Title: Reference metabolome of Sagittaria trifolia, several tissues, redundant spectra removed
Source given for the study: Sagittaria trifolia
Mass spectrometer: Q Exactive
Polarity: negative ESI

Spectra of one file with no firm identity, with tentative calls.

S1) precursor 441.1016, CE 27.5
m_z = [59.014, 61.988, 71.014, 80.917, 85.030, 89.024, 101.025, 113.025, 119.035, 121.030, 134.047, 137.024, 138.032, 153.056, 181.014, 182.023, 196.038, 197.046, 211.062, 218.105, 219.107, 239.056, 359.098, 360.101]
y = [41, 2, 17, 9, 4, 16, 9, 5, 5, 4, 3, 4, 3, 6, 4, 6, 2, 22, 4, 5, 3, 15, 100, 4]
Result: Low-mass fragments fit 153.056 C8H9O3-, 113.025 C5H5O3-, 101.025 C4H5O3-, 89.024 C3H5O3-, 71.014 C3H3O2-, 59.014 C2H3O2-. Often a marker: 89.024 (lactate); isomers are possible.

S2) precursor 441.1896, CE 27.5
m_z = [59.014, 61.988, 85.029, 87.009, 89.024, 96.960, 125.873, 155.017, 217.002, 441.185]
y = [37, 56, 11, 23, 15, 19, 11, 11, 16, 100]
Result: Low-mass fragments fit 89.024 C3H5O3-, 87.009 C3H3O3-, 85.029 C4H5O2-, 59.014 C2H3O2-. Often a marker: 89.024 (lactate); isomers are possible.

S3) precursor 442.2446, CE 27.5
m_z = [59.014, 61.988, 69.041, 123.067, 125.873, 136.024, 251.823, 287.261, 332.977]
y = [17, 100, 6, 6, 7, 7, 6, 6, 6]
label = ["C2H3O2-", "", "", "C4H11O4-", "", "C3H6NO5-", "", "", ""]
Result: Ion formula probably C22H36NO8-.

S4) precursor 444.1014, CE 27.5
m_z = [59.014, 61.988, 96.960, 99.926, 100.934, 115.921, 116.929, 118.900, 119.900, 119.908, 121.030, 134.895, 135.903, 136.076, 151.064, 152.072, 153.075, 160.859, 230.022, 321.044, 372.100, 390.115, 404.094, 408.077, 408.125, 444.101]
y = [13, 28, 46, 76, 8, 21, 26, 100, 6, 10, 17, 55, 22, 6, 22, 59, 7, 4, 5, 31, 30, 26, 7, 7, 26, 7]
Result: Losses from the precursor: HCl to 408.125. Low-mass fragments fit 152.072 C8H10NO2-, 59.014 C2H3O2-.

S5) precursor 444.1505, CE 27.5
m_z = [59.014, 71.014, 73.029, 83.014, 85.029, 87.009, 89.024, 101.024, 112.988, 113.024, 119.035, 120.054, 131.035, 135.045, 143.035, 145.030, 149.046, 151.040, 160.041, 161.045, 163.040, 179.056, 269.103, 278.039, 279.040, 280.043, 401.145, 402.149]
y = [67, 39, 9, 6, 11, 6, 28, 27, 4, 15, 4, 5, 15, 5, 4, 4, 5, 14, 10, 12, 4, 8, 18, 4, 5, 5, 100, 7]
label = ["C2H3O2-", "C3H3O2-", "C3H5O2-", "C4H3O2-", "C4H5O2-", "C3H3O3-", "C3H5O3-", "C4H5O3-", "", "C5H5O3-", "", "", "C5H7O4-", "C8H7O2-", "", "", "C5H9O5-", "C8H7O3-", "C9H6NO2-", "C6H9O5-", "", "C6H11O6-", "C13H17O6- loss of C6H9NO5", "", "", "", "C18H25O10- loss of HNCO", ""]
Result: Likely formula C19H27NO11 ([M-H]-, ion C19H26NO11-).

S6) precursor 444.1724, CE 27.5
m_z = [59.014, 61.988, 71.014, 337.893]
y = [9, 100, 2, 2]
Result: Tentative formulas, best first: C16H30NO13- (score 0.86, explains 78%). Low-mass fragments fit 59.014 C2H3O2-.

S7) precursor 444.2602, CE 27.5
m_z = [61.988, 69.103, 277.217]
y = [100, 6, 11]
label = ["", "", "C18H29O2- loss of C4H9NO6"]
Result: Ion formula probably C22H38NO8-.

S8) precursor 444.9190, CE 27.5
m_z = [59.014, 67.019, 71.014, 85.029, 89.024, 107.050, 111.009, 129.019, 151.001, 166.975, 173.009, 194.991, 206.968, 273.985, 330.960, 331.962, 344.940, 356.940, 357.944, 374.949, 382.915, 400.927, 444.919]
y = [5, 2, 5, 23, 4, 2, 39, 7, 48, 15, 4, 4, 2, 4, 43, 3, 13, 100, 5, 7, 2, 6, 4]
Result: Low-mass fragments fit 129.019 C5H5O4-, 111.009 C5H3O3-, 85.029 C4H5O2-, 71.014 C3H3O2-.

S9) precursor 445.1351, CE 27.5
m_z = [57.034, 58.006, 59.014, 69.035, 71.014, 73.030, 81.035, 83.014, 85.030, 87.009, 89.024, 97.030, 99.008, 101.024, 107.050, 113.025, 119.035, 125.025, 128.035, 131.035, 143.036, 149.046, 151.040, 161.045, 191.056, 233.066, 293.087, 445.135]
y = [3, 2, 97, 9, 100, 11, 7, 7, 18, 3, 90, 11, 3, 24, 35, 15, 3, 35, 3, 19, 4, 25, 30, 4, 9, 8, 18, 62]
label = ["", "", "C2H3O2-", "C4H5O-", "C3H3O2-", "C3H5O2-", "C5H5O-", "C4H3O2-", "C4H5O2-", "", "C3H5O3-", "C5H5O2-", "", "C4H5O3-", "C7H7O-", "C5H5O3-", "", "C6H5O3-", "", "C5H7O4-", "C6H7O4-", "C5H9O5-", "C8H7O3-", "", "C7H11O6-", "", "C11H17O9- loss of C8H8O3", "C19H25O12- precursor"]
Result: Tentatively COC(=O)c1ccccc1OC1OC(COC2OCC(O)(CO)C2O)C(O)C(O)C1O or a related isomer (C19H26O12, [M-H]-).
Structure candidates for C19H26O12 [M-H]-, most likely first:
COC(=O)c1ccccc1OC1OC(COC2OCC(O)(CO)C2O)C(O)C(O)C1O (26%)
Gaultherin, COC(=O)c1ccccc1OC1OC(COC2OCC(O)C(O)C2O)C(O)C(O)C1O (9%)
none of these (65%)

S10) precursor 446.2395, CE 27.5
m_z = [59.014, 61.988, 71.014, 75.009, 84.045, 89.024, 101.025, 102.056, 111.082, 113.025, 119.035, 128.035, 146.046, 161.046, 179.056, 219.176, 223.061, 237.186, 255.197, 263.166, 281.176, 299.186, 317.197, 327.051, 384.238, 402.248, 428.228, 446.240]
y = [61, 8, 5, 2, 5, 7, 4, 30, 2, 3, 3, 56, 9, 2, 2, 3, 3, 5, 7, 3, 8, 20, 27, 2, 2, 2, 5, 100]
label = ["C2H3O2-", "", "C3H3O2-", "", "C4H6NO-", "C3H5O3-", "C4H5O3-", "C4H8NO2-", "", "C5H5O3-", "C4H7O4-", "C5H6NO3-", "C5H8NO4-", "", "", "C15H23O-", "C11H11O5-", "C15H25O2-", "C15H27O3- loss of C6H9NO6", "C16H23O3- loss of C5H13NO6", "C16H25O4- loss of C5H11NO5", "C16H27O5- loss of C5H9NO4", "C16H29O6- loss of C5H7NO3", "", "", "", "", "C21H36NO9- precursor"]
Result: Ion formula probably C21H36NO9-.

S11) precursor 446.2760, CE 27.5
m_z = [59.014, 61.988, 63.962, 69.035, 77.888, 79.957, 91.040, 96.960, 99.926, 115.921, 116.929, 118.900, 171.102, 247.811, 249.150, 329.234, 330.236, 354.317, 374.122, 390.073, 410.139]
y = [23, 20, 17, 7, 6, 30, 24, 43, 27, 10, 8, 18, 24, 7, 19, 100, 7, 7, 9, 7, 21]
label = ["C2H3O2-", "", "", "C4H5O-", "", "", "C3H7O3-", "", "", "", "", "", "C9H15O3-", "", "", "C18H33O5- loss of C4H7NO3", "", "", "", "", ""]
Result: Ion formula probably C22H40NO8-.

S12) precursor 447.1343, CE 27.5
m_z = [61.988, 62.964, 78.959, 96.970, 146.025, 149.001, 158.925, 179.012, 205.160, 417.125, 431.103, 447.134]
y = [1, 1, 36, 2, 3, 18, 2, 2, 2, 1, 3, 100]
label = ["", "", "O3P-", "H2O4P-", "", "C4H6O4P-", "", "C5H8O5P-", "C14H21O-", "", "C18H25O8P2- loss of CH4", "C19H29O8P2- precursor"]
Result: Ion formula probably C19H29O8P2-.
Structure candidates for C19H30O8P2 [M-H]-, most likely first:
CC(C)(C)c1ccc(OP2(=O)OCC3(COP(=O)(O)OC3)CO2)c(C(C)(C)C)c1 (47%)
none of these (53%)

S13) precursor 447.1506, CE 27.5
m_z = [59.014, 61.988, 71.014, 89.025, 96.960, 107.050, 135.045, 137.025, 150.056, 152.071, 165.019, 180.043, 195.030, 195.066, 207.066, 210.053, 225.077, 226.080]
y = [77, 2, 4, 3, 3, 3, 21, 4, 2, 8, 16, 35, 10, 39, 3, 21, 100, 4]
label = ["C2H3O2-", "", "C3H3O2-", "", "", "", "C8H7O2-", "", "", "", "C8H5O4-", "C9H8O4-•", "C9H7O5-", "C10H11O4-", "", "C10H10O5-•", "C11H13O5-", ""]
Result: Likely formula C17H24O10 ([M+CH3COO]-, ion C19H27O12-).
Structure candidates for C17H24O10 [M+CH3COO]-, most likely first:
COc1cc(C(=O)CCO)cc(OC)c1OC1OC(CO)C(O)C(O)C1O (in silico) (16%)
COc1cc(C2OC2CO)cc(OC)c1OC1OC(CO)C(O)C(O)C1O (6%)
none of these (78%)

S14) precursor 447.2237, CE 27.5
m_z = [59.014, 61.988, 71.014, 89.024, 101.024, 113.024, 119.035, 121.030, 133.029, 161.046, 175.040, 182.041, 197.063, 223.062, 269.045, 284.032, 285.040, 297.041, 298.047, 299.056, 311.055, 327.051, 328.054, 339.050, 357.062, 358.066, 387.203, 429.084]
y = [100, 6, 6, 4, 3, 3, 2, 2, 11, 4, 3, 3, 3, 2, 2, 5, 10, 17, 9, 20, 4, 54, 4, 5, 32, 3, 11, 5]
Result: The ion is C21H35O10-.

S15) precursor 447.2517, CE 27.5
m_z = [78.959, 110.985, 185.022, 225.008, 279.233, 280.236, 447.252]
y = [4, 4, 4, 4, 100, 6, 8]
label = ["O3P-", "CH4O4P-", "", "", "C18H31O2- loss of C4H9O5P", "", "C22H40O7P- precursor"]
Result: Tentatively CCCCCC=CCC=CCCCCCCCC(=O)OCC(O)COP(=O)(O)OC or a related isomer (C22H41O7P, [M-H]-). Likely class: Glycerophospholipids.
Structure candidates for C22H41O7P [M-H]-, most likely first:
CCCCCC=CCC=CCCCCCCCC(=O)OCC(O)COP(=O)(O)OC (56%)
CCCCCC=CCC=CCCCCCCCC(=O)OC(CO)COP(=O)(O)OC (in silico) (6%)
none of these (38%)

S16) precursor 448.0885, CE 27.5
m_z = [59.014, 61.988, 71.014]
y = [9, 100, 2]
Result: Tentative formulas, best first: C20H18NO11- (score 0.88, explains 100%). Low-mass fragments fit 59.014 C2H3O2-.

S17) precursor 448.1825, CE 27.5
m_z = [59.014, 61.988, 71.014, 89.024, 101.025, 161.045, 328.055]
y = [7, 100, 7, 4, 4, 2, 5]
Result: Low-mass fragments fit 71.014 C3H3O2-, 59.014 C2H3O2-.

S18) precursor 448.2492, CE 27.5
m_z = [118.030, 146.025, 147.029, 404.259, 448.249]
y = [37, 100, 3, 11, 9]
label = ["C7H4NO-", "", "", "C27H34NO2- loss of CO2", "C28H34NO4- precursor"]
Result: Ion formula probably C28H34NO4-.

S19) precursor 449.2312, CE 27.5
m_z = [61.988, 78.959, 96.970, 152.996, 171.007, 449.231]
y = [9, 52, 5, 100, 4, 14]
label = ["", "O3P-", "H2O4P-", "C3H6O5P-", "", "C21H38O8P- precursor"]
Result: Tentatively the lipid LPA 18:2;O (C21H39O8P, [M-H]-).
